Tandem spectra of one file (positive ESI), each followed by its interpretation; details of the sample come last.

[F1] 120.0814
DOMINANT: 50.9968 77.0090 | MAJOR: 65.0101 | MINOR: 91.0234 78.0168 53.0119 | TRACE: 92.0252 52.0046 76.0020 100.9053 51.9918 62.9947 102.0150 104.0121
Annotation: Best ion formula, uncertain: C8H10N+. A better scan would help confirm this. Much of the strong signal is not assigned to this ion. Observed at 1.3 min.

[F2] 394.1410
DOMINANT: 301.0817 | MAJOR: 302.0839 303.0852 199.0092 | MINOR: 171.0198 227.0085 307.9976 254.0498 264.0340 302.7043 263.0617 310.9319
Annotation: Ranked ion formulas (unconfirmed): C18H24N3O5S+ (score 0.31, explains 77%). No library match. Observed at 1.3 min.

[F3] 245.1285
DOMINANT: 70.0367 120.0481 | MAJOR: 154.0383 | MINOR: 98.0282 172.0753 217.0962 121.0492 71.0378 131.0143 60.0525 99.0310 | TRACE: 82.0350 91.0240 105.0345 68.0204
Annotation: Best ion formula, uncertain: C14H17N2O2+. A better scan would help confirm this. Much of the strong signal is not assigned to this ion. Observed at 1.3 min.

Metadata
Organism or sample type: Antarctic bacteria
MS platform: Agilent QTOF
Preparation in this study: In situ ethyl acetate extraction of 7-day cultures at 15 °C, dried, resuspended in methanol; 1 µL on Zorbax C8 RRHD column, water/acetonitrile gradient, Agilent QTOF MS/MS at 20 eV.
Treatment: sodium nitroprusside (SNP)
Medium: CGA
Project: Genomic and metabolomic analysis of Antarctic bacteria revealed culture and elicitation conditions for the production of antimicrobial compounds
